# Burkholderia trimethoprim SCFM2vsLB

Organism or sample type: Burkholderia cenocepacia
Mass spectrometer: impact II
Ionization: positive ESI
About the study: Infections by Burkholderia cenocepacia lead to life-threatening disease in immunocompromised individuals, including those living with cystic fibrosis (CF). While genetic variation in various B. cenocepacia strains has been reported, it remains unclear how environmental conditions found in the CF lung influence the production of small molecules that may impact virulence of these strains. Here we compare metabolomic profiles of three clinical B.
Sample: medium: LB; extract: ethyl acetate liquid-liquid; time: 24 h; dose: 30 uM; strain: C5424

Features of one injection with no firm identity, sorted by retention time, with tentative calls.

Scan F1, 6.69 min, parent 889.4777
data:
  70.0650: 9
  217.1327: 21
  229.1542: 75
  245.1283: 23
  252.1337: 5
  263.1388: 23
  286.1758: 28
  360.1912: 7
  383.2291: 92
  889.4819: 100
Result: Tentatively CCC(C)C(NC(=O)C1CCCN1C(=O)CNC(=O)C1CCCN1C(=O)C(Cc1ccccc1)NC(=O)C1CCCN1C(=O)C(Cc1ccc(O)cc1)NC(=O)C(N)C(C)C)C(=O)O or a related isomer (C46H64N8O10, [M+H]+). Class: Carboxylic acids and derivatives.
Chance of each structure for C46H64N8O10 [M+H]+: CCC(C)C(NC(=O)C1CCCN1C(=O)CNC(=O)C1CCCN1C(=O)C(Cc1ccccc1)NC(=O)C1CCCN1C(=O)C(Cc1ccc(O)cc1)NC(=O)C(N)C(C)C)C(=O)O: 0.37; CCC(C)C(NC(=O)C1CCCN1C(=O)CNC(=O)C1CCCN1C(=O)C(Cc1ccccc1)NC(=O)C1CCCN1C(=O)C(NC(=O)C(N)Cc1ccc(O)cc1)C(C)C)C(=O)O (in silico): 0.03; not listed: 0.60
Fragment ions: 70.0650 C4H8N+; 217.1327 C13H17N2O+; 229.1542 C11H21N2O3+; 252.1337 C12H18N3O3+; 263.1388 C14H19N2O3+; 889.4819 C46H65N8O10+ precursor

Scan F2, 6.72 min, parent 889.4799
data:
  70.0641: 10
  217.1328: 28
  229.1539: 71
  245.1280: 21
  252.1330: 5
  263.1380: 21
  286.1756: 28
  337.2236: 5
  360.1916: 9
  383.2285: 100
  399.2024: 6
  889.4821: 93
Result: Tentatively CCC(C)C(NC(=O)C1CCCN1C(=O)CNC(=O)C1CCCN1C(=O)C(Cc1ccccc1)NC(=O)C1CCCN1C(=O)C(Cc1ccc(O)cc1)NC(=O)C(N)C(C)C)C(=O)O or a related isomer (C46H64N8O10, [M+H]+). Class: Carboxylic acids and derivatives.
Chance of each structure for C46H64N8O10 [M+H]+: CCC(C)C(NC(=O)C1CCCN1C(=O)CNC(=O)C1CCCN1C(=O)C(Cc1ccccc1)NC(=O)C1CCCN1C(=O)C(Cc1ccc(O)cc1)NC(=O)C(N)C(C)C)C(=O)O: 0.37; CCC(C)C(NC(=O)C1CCCN1C(=O)CNC(=O)C1CCCN1C(=O)C(Cc1ccccc1)NC(=O)C1CCCN1C(=O)C(NC(=O)C(N)Cc1ccc(O)cc1)C(C)C)C(=O)O (in silico): 0.03; not listed: 0.60
Fragment ions: 70.0641 C4H8N+; 217.1328 C13H17N2O+; 229.1539 C11H21N2O3+; 252.1330 C12H18N3O3+; 889.4821 C46H65N8O10+ precursor

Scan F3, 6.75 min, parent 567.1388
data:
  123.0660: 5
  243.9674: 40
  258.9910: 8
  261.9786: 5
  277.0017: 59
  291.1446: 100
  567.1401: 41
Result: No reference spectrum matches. Tentative formulas, best first: C25H27O15+ (score 0.23, explains 100%).

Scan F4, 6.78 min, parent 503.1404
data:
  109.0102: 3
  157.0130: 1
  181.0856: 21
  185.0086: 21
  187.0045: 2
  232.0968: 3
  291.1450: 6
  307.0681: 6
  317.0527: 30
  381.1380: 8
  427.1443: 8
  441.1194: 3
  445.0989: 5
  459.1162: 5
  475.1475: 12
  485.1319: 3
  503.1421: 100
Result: Best ion formula, uncertain: C23H27N4O5S2+. A better scan would help confirm this.
Fragment ions: 109.0102 C6H5S+; 181.0856 C10H13O3+; 185.0086 C8H9OS2+; 445.0989 C20H21N4O4S2+; 459.1162 C21H23N4O4S2+; 475.1475 C22H27N4O4S2+; 485.1319 C23H25N4O4S2+; 503.1421 C23H27N4O5S2+ precursor

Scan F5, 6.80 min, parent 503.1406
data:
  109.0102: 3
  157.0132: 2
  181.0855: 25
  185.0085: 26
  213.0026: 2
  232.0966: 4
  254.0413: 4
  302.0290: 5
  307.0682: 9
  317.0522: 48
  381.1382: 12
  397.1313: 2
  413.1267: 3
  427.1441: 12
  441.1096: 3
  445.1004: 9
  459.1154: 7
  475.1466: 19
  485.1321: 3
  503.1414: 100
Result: Best ion formula, uncertain: C23H27N4O5S2+. A better scan would help confirm this.
Fragment ions: 109.0102 C6H5S+; 181.0855 C10H13O3+; 185.0085 C8H9OS2+; 213.0026 C9H9O2S2+; 302.0290 C15H12NO2S2+; 445.1004 C20H21N4O4S2+; 459.1154 C21H23N4O4S2+; 475.1466 C22H27N4O4S2+; 485.1321 C23H25N4O4S2+; 503.1414 C23H27N4O5S2+ precursor

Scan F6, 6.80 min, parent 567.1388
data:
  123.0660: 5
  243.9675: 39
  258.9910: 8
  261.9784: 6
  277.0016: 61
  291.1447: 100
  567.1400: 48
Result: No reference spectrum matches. Tentative formulas, best first: C25H27O15+ (score 0.23, explains 100%).

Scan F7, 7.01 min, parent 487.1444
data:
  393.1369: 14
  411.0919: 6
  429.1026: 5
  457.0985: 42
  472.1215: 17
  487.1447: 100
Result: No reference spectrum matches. Tentative formulas, best first: C21H27O13+ (score 0.56, explains 100%). If C21H27O13+: fragment formulas: 457.0985 C19H21O13+, 429.1026 C18H21O12+, 411.0919 C18H19O11+.

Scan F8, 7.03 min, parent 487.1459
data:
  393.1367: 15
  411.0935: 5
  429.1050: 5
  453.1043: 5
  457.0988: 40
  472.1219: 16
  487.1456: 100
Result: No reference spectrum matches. Tentative formulas, best first: C21H27O13+ (score 0.34, explains 100%).

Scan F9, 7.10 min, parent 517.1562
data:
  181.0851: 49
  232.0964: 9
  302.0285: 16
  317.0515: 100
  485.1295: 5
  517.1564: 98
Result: Best ion formula, uncertain: C24H29N4O5S2+.
Fragment ions: 181.0851 C10H13O3+; 232.0964 C13H14NO3+; 485.1295 C23H25N4O4S2+; 517.1564 C24H29N4O5S2+ precursor

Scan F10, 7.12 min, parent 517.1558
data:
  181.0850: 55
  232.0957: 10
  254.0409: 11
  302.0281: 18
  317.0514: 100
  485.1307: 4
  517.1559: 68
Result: Best ion formula, uncertain: C24H29N4O5S2+.
Fragment ions: 181.0850 C10H13O3+; 232.0957 C13H14NO3+; 485.1307 C23H25N4O4S2+; 517.1559 C24H29N4O5S2+ precursor

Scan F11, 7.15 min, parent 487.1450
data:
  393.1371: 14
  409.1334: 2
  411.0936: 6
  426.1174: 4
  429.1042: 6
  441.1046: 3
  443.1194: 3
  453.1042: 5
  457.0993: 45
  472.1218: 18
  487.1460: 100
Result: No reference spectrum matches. Tentative formulas, best first: C21H27O13+ (score 0.54, explains 100%). If C21H27O13+: main product ions: 457.0993 C19H21O13+, 453.1042 C20H21O12+, 443.1194 C19H23O12+, 441.1046 C19H21O12+, 429.1042 C18H21O12+, 411.0936 C18H19O11+.

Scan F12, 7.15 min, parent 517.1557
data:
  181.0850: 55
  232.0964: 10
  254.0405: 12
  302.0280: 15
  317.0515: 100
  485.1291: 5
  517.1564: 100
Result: Best ion formula, uncertain: C24H29N4O5S2+.
Fragment ions: 181.0850 C10H13O3+; 232.0964 C13H14NO3+; 254.0405 C10H12N3OS2+; 485.1291 C23H25N4O4S2+; 517.1564 C24H29N4O5S2+ precursor

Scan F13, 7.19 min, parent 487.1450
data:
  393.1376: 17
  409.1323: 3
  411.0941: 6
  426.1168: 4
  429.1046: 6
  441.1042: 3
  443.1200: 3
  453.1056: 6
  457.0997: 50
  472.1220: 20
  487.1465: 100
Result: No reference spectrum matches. Tentative formulas, best first: C21H27O13+ (score 0.55, explains 98%). If C21H27O13+: peaks explained: 457.0997 C19H21O13+, 453.1056 C20H21O12+, 443.1200 C19H23O12+, 441.1042 C19H21O12+, 429.1046 C18H21O12+, 411.0941 C18H19O11+.

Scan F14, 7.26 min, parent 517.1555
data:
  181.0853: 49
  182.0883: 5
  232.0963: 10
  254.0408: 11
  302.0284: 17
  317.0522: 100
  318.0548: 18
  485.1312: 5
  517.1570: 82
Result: C24H29N4O5S2+; most likely C24H28N4O5S2 as [M+H]+. No structure assigned.
Fragment ions: 181.0853 C10H13O3+; 232.0963 C13H14NO3+; 485.1312 C23H25N4O4S2+; 517.1570 C24H29N4O5S2+ precursor

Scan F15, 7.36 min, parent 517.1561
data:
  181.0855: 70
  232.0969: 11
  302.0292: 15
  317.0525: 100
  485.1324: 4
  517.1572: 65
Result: Best ion formula, uncertain: C24H29N4O5S2+.
Fragment ions: 181.0855 C10H13O3+; 302.0292 C15H12NO2S2+; 485.1324 C23H25N4O4S2+; 517.1572 C24H29N4O5S2+ precursor
